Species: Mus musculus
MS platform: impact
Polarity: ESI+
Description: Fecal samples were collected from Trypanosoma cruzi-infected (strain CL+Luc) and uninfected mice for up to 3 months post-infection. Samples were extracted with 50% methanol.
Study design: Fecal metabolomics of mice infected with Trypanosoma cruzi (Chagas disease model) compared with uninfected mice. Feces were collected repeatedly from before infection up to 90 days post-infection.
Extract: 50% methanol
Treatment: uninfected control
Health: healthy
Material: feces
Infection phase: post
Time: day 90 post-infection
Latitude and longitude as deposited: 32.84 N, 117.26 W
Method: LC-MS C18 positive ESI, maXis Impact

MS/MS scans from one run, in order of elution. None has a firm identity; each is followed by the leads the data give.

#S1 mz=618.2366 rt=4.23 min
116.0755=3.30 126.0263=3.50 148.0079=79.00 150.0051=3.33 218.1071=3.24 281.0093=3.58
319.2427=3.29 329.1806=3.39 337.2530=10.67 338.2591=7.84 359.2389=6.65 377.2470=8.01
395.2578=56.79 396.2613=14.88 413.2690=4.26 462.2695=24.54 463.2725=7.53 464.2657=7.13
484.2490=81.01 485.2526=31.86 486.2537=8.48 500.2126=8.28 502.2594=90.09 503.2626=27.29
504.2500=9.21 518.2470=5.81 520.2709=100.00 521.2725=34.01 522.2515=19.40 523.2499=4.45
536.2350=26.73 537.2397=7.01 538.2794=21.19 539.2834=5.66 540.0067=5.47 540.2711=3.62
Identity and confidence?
Ion formula C26H45NNaO10S2+; adduct and structure open. Class: Steroids and steroid derivatives. Confidence 0.99.
Annotated peaks: 148.0079: C4H6NO3S+

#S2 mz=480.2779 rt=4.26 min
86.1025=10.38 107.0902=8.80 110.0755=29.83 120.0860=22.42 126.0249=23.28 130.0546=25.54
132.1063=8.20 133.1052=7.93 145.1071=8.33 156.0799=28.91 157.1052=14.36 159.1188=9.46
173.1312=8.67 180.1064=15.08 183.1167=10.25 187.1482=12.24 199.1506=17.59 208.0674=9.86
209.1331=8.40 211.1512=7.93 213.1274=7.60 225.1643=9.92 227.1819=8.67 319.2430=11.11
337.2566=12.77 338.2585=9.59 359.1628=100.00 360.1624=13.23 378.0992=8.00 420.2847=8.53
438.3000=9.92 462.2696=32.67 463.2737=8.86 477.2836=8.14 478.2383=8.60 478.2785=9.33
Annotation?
Best ion formula, uncertain: C26H42NO5S+.

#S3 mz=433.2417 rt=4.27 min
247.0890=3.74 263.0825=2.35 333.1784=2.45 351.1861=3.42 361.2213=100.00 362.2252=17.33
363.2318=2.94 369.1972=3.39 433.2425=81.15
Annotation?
Likely formula C19H38O9 ([M+Na]+, ion C19H38NaO9+). Confidence 0.71.
Ranked candidates for C19H38O9 [M+Na]+: CCCCOCCOCCOCCOCCOCCOCCOCCC(=O)O (0.23) | not listed (0.77)

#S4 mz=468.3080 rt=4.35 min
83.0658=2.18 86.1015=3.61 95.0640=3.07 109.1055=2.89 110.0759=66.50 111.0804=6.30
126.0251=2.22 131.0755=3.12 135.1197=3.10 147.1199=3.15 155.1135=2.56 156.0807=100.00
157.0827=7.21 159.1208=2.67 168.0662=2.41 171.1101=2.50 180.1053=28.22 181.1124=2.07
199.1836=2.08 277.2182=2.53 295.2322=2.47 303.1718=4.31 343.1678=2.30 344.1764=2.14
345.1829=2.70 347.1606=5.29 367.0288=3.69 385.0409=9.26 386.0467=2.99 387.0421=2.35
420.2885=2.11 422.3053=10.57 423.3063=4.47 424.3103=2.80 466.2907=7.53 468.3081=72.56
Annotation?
Likely formula C24H41N3O6 ([M+H]+, ion C24H42N3O6+). This scan alone may not settle the call. Confidence 0.74.
Annotated peaks: 156.0807: C11H10N+ | 422.3053: C23H40N3O4+ | 468.3081: C24H42N3O6+ (precursor)

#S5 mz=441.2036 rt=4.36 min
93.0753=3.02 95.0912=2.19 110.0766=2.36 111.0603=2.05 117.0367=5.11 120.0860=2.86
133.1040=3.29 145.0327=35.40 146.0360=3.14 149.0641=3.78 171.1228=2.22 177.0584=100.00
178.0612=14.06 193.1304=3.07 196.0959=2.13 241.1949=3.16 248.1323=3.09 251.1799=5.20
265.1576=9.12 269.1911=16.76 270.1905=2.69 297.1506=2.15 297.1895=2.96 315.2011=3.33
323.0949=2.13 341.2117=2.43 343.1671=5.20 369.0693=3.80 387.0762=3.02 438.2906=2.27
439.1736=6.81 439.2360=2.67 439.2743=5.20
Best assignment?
[M+H]+ of C24H28N2O6, probably Diferuloyl putrescine, COc1cc(C=CC(=O)NCCCCNC(=O)C=Cc2ccc(O)c(OC)c2)ccc1O. Class: Cinnamic acids and derivatives. Confidence 0.79.
Annotated peaks: 251.1799: C19H23+ | 265.1576: C14H21N2O3+ from *NCCCCNC(=O)C=Cc1ccc(O)c(OC)c1 | 269.1911: C19H25O+ | 343.1671: C19H23N2O4+
Ranked candidates for C24H28N2O6 [M+H]+: Diferuloyl putrescine, COc1cc(C=CC(=O)NCCCCNC(=O)C=Cc2ccc(O)c(OC)c2)ccc1O (0.79) | not listed (0.21)

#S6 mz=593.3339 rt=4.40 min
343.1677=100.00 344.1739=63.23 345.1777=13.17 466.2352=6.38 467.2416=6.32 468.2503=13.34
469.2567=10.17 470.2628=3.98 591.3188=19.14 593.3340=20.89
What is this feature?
Likely formula C33H44N4O6 ([M+H]+, ion C33H45N4O6+). Class: Tetrapyrroles and derivatives. Confidence 0.88.
Annotated peaks: 343.1677: C19H23N2O4+ | 466.2352: C26H32N3O5+ | 467.2416: C28H35O6+ | 468.2503: C26H34N3O5+ | 593.3340: C33H45N4O6+ (precursor)
Ranked candidates for C33H44N4O6 [M+H]+: CCC1=C(C)C(=O)NC1CC1=NC(=Cc2[nH]c(CC3NC(=O)C(CC)C3C)c(C)c2CCC(=O)O)C(CCC(=O)O)=C1C (in silico) (0.12) | CCC=C(C)C(Cc1[nH]c(C=C2N=C(CC3NC(=O)C(C)=C3CC)C(C)=C2CCC(=O)O)c(CCC(=O)O)c1C)NC=O (0.04) | not listed (0.84)

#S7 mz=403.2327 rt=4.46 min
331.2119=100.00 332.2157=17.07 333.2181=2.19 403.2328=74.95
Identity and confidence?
Likely formula C18H36O8 ([M+Na]+, ion C18H36NaO8+). Confidence 0.85.
Ranked candidates for C18H36O8 [M+Na]+: CC(O)COC(C)COC(C)COC(C)COC(C)COCCC(=O)O (0.30) | CCC(C)COCCOCCOCCOCCOCCOCCC(=O)O (0.12) | CC(O)COC(C)COC(C)COC(C)COC(C)COC(C)C(=O)O (in silico) (0.03) | not listed (0.55)

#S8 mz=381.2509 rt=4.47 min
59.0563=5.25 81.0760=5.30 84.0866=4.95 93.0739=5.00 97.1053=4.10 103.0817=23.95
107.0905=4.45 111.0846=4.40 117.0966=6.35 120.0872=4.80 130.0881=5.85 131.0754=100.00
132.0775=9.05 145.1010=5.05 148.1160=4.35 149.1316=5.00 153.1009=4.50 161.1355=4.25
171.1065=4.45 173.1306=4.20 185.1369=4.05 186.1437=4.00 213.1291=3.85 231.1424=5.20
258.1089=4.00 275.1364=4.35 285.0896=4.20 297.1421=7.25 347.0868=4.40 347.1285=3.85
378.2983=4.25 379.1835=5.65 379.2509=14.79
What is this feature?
Best ion formula, uncertain: C18H37O8+. This ion alone may not settle the call. Much of the strong signal is not assigned to this ion.

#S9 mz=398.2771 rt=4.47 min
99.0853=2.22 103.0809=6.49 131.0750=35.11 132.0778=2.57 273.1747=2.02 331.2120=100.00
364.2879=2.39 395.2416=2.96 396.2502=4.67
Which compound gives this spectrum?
Best ion formula, uncertain: C18H40NO8+. This ion alone may not settle the call. Confidence 0.83.
Annotated peaks: 331.2120: C17H31O6+

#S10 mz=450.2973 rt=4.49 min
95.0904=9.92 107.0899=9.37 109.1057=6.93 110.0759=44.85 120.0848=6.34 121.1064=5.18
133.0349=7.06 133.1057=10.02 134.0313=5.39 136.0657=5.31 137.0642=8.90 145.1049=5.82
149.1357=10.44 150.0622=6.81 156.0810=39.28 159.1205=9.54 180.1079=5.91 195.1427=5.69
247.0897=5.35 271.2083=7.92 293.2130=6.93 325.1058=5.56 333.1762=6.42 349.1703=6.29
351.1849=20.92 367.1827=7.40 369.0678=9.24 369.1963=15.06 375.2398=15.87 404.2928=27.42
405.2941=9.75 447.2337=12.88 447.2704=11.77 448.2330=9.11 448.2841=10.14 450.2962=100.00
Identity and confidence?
Best ion formula, uncertain: C24H40N3O5+. This scan alone may not settle the call.

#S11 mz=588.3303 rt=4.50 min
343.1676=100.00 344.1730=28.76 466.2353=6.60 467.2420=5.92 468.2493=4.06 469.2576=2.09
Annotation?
Tentative formulas, best first: C29H51NO9P+ (score 0.11, explains 100%). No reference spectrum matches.

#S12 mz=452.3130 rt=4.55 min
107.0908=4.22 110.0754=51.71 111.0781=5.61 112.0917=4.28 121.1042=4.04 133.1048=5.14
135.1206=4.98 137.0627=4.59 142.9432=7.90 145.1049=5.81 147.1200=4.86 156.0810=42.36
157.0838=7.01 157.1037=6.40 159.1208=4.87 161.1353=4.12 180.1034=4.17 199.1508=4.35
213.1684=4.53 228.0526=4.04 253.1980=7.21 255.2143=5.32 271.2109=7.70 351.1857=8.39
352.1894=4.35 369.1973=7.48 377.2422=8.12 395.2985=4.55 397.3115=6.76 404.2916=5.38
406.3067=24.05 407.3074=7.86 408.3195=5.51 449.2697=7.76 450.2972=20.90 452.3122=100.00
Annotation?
Best ion formula, uncertain: C24H42N3O5+.

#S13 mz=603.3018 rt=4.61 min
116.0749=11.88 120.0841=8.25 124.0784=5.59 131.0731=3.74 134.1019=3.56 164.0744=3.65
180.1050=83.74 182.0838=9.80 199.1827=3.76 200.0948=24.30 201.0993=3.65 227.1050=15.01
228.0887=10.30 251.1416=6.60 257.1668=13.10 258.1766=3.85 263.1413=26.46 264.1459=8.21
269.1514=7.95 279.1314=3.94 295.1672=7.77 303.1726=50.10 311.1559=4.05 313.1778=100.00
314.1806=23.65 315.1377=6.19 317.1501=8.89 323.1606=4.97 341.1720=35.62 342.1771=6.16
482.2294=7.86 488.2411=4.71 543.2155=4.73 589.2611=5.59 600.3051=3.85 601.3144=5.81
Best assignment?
Best ion formula, uncertain: C30H43N4O9+. Confidence 0.53.
Annotated peaks: 182.0838: C9H12NO3+ | 227.1050: C10H15N2O4+ | 228.0887: C10H14NO5+ | 251.1416: C13H19N2O3+ | 257.1668: C16H21N2O+ | 263.1413: C14H19N2O3+ | 269.1514: C13H21N2O4+ | 295.1672: C15H23N2O4+ | 303.1726: C17H23N2O3+ | 313.1778: C15H25N2O5+ | 482.2294: C26H32N3O6+ | 488.2411: C25H34N3O7+

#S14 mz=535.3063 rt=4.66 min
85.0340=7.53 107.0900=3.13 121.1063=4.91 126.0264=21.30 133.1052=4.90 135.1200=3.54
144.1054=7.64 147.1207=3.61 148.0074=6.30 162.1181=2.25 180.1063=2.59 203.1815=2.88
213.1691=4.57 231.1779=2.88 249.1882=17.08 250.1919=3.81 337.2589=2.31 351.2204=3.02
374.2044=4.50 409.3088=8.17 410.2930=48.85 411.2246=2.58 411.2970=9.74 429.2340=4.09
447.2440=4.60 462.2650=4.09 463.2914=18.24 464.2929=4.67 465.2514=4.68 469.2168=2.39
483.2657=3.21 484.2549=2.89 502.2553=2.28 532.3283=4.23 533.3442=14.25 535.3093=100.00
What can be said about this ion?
Best ion formula, uncertain: C25H47N2O8S+. Confidence 0.64.
Annotated peaks: 133.1052: C7H17S+ | 147.1207: C8H19S+ | 148.0074: C4H6NO3S+ | 180.1063: C7H18NO2S+ | 203.1815: C15H23+ | 213.1691: C13H25S+ | 374.2044: C18H32NO5S+ | 411.2246: C22H35O5S+ | 429.2340: C22H37O6S+ | 447.2440: C22H39O7S+ | 465.2514: C22H41O8S+ | 535.3093: C25H47N2O8S+ (precursor)
Ranked candidates for C25H46N2O8S [M+H]+: C[N+](C)(C)CC(CC(=O)[O-])OC(=O)CCCCCCCC=CCCCCCC(=O)NCCS(=O)(=O)O (in silico) (0.22) | not listed (0.78)

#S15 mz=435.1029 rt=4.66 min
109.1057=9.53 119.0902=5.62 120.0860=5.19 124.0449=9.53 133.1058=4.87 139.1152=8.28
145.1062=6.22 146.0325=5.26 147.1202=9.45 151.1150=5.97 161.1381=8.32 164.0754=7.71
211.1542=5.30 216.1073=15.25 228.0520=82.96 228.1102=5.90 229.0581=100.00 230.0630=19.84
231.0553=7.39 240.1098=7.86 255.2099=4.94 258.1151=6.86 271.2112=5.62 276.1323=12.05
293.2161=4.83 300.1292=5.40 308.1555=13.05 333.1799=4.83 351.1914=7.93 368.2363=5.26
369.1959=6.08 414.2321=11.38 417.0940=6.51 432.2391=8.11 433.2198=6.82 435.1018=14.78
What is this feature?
Tentative formulas, best first: C21H20N2NaO5S+ (score 0.12, explains 73%). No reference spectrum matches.

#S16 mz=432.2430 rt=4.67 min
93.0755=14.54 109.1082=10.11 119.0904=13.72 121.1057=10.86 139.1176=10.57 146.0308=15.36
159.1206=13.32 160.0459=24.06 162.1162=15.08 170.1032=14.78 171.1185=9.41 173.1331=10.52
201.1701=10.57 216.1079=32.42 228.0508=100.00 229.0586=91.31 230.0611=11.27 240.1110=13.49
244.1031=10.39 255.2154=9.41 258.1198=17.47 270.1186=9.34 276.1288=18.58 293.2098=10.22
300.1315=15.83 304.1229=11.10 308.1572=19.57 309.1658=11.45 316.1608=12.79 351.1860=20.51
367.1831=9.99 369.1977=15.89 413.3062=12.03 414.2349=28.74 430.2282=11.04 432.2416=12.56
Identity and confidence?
Neutral losses: H2O to 414.2349. Formula: undetermined. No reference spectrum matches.
